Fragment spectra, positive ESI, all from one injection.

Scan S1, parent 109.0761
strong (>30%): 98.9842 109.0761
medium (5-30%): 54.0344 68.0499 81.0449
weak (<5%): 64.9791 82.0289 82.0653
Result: C6H9N2+; most likely C6H8N2 as [M+H]+. No structure assigned. Eluted at 15 s.

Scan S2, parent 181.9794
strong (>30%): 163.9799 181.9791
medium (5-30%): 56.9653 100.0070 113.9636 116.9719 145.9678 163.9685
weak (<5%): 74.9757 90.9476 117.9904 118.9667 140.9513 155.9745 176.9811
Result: Likely inorganic or metal-containing ion. Eluted at 15 s.

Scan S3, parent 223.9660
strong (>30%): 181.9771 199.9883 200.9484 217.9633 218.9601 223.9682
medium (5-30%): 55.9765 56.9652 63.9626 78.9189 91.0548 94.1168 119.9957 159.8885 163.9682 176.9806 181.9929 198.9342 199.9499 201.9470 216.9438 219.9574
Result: Likely inorganic or metal-containing ion. Eluted at 16 s.

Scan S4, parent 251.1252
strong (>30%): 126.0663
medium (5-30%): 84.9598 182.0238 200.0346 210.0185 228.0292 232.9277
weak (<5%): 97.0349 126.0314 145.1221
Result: Tentative composition C9H19N2O6+. May be an in-source fragment. Eluted at 17 s.

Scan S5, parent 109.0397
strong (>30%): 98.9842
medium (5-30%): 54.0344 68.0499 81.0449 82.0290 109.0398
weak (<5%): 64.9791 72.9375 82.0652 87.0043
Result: Tentative composition C5H5N2O+. The call may need more than this one scan. Eluted at 17 s.

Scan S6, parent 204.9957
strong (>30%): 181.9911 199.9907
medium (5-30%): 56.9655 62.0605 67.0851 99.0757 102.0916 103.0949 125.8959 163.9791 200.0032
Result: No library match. No confident formula. Eluted at 19 s.

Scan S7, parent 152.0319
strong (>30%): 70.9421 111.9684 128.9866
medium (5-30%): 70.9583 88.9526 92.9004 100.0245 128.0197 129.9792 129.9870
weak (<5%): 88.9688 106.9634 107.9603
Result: Likely inorganic or metal-containing ion. Eluted at 21 s.

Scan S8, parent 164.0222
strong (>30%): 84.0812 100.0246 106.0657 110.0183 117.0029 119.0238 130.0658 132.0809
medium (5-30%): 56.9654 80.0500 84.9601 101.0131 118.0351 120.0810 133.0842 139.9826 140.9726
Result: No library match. No confident formula. Eluted at 23 s.

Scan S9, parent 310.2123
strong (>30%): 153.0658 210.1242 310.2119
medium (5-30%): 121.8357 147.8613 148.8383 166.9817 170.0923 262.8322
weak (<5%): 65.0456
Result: Tentative composition C16H28N3O3+. Eluted at 30 s.
Fragment ions: 310.2119: C16H28N3O3+ (precursor) | 210.1242: C10H16N3O2+ | 170.0923: C7H12N3O2+ | 153.0658: C7H9N2O2+

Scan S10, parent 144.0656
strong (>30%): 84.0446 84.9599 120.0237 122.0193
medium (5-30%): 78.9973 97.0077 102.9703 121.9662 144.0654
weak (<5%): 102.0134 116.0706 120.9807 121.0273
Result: Tentative composition C6H10NO3+. The call may need more than this one scan. Some main peaks are unassigned, so the spectrum may be mixed. Eluted at 32 s.

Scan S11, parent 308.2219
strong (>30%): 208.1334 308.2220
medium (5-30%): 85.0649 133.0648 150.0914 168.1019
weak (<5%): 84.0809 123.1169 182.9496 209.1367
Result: Likely CC1(C)CC(O)CC(C)(C)N1CC(O)COc1ccccc1 (C18H29NO3, [M+H]+). Eluted at 142 s.
Fragment ions: 308.2220: C18H30NO3+ (precursor) | 208.1334: C12H18NO2+ | 168.1019: C9H14NO2+ | 150.0914: C9H12NO+ | 133.0648: C9H9O+ | 85.0649: C5H9O+
Candidates for C18H29NO3 [M+H]+, with the chance of each: CC1(C)CC(O)CC(C)(C)N1CC(O)COc1ccccc1: 0.73 | none of these: 0.27

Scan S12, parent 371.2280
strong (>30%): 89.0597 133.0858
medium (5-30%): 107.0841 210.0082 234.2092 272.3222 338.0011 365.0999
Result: Tentative composition C16H35O9+. Eluted at 148 s.
Fragment ions: 133.0858: C6H13O3+ | 89.0597: C4H9O2+

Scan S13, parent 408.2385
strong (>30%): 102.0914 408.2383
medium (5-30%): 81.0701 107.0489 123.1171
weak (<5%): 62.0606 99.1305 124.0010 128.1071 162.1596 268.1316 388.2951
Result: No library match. Ranked ion formulas (unconfirmed): C22H34NO6+ (78% of fragment height). Assuming C22H34NO6+: main product ions: 123.1171 C9H15+, 107.0489 C7H7O+, 81.0701 C6H9+. Eluted at 192 s.

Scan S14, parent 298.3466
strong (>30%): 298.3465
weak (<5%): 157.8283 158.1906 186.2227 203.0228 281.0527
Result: Ion formula C20H44N+; adduct and structure open. Eluted at 405 s.

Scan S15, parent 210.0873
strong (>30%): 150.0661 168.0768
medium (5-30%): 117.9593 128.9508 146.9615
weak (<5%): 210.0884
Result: C9H12N3O3+; most likely C9H11N3O3 as [M+H]+. No structure assigned. Eluted at 701 s.
Fragment ions: 210.0884: C9H12N3O3+ (precursor) | 168.0768: C7H10N3O2+ (C2H2O lost) | 150.0661: C7H8N3O+ (C2H4O2 lost)

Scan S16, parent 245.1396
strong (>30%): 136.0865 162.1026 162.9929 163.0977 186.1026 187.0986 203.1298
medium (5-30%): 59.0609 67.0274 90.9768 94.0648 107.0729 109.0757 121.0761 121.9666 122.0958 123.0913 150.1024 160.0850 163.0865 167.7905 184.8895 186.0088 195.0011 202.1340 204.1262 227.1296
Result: Tentative composition C13H17N4O+. A better scan would help confirm this. Eluted at 707 s.
Fragment ions: 227.1296: C13H15N4+ (H2O lost) | 204.1262: C12H16N2O+• | 203.1298: C11H15N4+ (C2H2O lost) | 202.1340: C12H16N3+ (HNCO lost) | 187.0986: C10H11N4+ (C3H6O lost) | 186.1026: C11H12N3+ (C2H5NO lost) | 163.0977: C8H11N4+ (C5H6O lost) | 163.0865: C9H11N2O+ (C4H6N2 lost) | 162.1026: C9H12N3+ (C4H5NO lost) | 150.1024: C8H12N3+ (C5H5NO lost) | 136.0865: C7H10N3+ | 123.0913: C7H11N2+ | 122.0958: C8H12N+ | 121.0761: C7H9N2+ | 109.0757: C6H9N2+ | 107.0729: C7H9N+• | 94.0648: C6H8N+ | 59.0609: C2H7N2+

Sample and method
Instrument: Q Exactive
Preparation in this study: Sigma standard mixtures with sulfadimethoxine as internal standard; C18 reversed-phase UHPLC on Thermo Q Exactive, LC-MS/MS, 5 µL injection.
Sample: method: C18 reversed-phase UHPLC, Q Exactive, LC-MS/MS; run type: standard; material: Sigma chemical standard mixture
Study: ONR - Primary - Standards
